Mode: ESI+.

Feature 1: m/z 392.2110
117.0549, 1000 C5H9O3+ | 221.1542, 829 C14H21O2+ (C4H13NO4S lost) | 392.2128, 282 C18H34NO6S+ (precursor) | 109.0230, 262 | 253.1805, 233 C15H25O3+ (C3H9NO3S lost) | 86.0967, 198 C5H12N+ | 193.1591, 197 C13H21O+ (C5H13NO5S lost) | 113.0964, 188 C7H13O+ | 153.0488, 183 | 81.0702, 143 C6H9+ | 141.0912, 121 C8H13O2+ | 161.0816, 110 C7H13O4+ | 99.0806, 109 C6H11O+ | 111.0443, 108 C6H7O2+
Call: Best ion formula, uncertain: C18H34NO6S+. (p = 0.57). tR 5.9 min.

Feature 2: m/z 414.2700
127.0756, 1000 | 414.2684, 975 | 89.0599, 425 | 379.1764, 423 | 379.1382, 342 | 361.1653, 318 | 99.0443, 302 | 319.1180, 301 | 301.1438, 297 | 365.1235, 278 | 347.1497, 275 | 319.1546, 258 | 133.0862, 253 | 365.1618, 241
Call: C18H40NO9+; most likely C18H36O9 as [M+NH4]+. No structure assigned. Much of the strong signal is not assigned to this ion. tR 5.9 min.

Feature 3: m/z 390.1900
117.0549, 1000 C5H9O3+ | 234.1491, 442 | 295.1181, 365 | 341.1239, 329 | 323.1124, 307 | 107.0260, 254 C4H8ClO+ | 151.0521, 252 C6H12ClO2+ | 235.0969, 249 | 277.1072, 246 | 309.1334, 245 | 355.1383, 229 | 323.1490, 225 | 263.0918, 224 | 99.0442, 215 C5H7O2+
Call: Best ion formula, uncertain: C15H33ClNO8+. This scan alone may not settle the call. (p = 0.89). tR 6.0 min.

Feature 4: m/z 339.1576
165.0914, 1000 C10H13O2+ (C9H11NaO2 lost) | 271.1100, 692 | 217.1229, 544 C14H17O2+ (C5H7NaO2 lost) | 235.1333, 517 C14H19O3+ (C5H5NaO lost) | 253.0995, 359 | 109.0650, 311 C7H9O+ | 123.0807, 290 C8H11O+ | 121.0650, 274 C8H9O+ | 137.0964, 244 C9H13O+ | 125.0600, 225 C7H9O2+ | 111.0443, 224 C6H7O2+ | 81.0702, 224 C6H9+ | 189.1278, 205 C13H17O+ (C6H7NaO3 lost) | 249.1487, 203 C15H21O3+ (C4H3NaO lost)
Call: Best ion formula, uncertain: C19H24NaO4+. Another ion of the same compound would help confirm this. (p = 0.64). tR 6.0 min.

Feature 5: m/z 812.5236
89.0600, 1000 C4H9O2+ | 133.0862, 789 C6H13O3+ | 177.1126, 211 C8H17O4+ | 87.0444, 196 C4H7O2+ | 86.0967, 169 | 99.0807, 141 C6H11O+ | 81.0702, 93 C6H9+ | 447.3487, 69 | 84.0449, 61 | 113.0963, 46 C7H13O+ | 131.0704, 44 C6H11O3+ | 84.0810, 39 | 231.1593, 36 | 120.0807, 36
Call: C36H78NO18+; most likely C36H74O18 as [M+NH4]+. No structure assigned. Likely class: Organooxygen compounds. (p = 0.89). tR 6.0 min.
Chance of each structure for C36H74O18 [M+NH4]+: CCC(COCCOCCOCCOCCOCCO)(COCCOCCOCCOCCOCCO)COCCOCCOCCOCCOCCO (30%); CCC(COCCOCCOCCOCCO)(COCCOCCOCCOCCO)COCCOCCOCCOCCOCCOCCOCCO (in silico) (5%); CCC(CO)(COCCOCCOCCOCCOCCOCCOCCO)COCCOCCOCCOCCOCCOCCOCCOCCO (in silico) (4%); not listed (61%)

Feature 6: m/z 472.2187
103.0392, 1000 C4H7O3+ | 117.0549, 921 C5H9O3+ | 89.0600, 747 C4H9O2+ | 133.0862, 634 C6H13O3+ | 115.0757, 601 C6H11O2+ | 377.1631, 393 | 405.1589, 375 | 437.1825, 347 C22H29O9+ (H2O + NH3 lost) | 99.0807, 333 C6H11O+ | 419.1730, 327 | 299.1280, 302 | 359.1509, 296 C20H23O6+ (C2H11NO4 lost) | 317.1395, 284 | 345.1339, 270 C19H21O6+ (C3H13NO4 lost)
Call: Best ion formula, uncertain: C22H34NO10+. (p = 0.59). tR 6.0 min.

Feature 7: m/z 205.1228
205.1225, 1000 C13H17O2+ (precursor) | 83.0859, 476 C6H11+ (C7H6O2 lost) | 145.1014, 287 C11H13+ (C2H4O2 lost) | 111.0807, 284 C7H11O+ (C6H6O lost) | 159.1173, 201 C12H15+ (CH2O2 lost) | 131.0858, 196 C10H11+ (C3H6O2 lost) | 187.0756, 149 | 187.1123, 138 C13H15O+ (H2O lost) | 139.0757, 129 C8H11O2+ (C5H6 lost) | 117.0698, 129 C9H9+ (C4H8O2 lost) | 145.0652, 128 C10H9O+ (C3H8O lost) | 105.0700, 125 C8H9+ (C5H8O2 lost) | 95.0858, 114 C7H11+ (C6H6O2 lost) | 129.0911, 100 C7H13O2+ (C6H4 lost)
Call: Composition C13H17O2+; not identified further. This scan alone may not settle the call. (p = 0.94). tR 6.0 min.

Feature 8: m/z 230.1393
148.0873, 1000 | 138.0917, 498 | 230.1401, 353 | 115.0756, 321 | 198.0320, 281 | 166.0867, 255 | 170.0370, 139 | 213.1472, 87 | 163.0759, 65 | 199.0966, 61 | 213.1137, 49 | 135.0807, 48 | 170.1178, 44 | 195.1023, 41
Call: Composition C11H20NO4+; not identified further. tR 6.0 min.

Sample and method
Source given for the study: environmental samples
Mass spectrometer: Q Exactive
Preparation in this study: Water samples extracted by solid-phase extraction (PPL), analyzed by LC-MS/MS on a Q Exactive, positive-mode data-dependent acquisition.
Setting: coral reef, Moorea
Material: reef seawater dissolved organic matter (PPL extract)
Extract: solid-phase extraction (PPL)
Data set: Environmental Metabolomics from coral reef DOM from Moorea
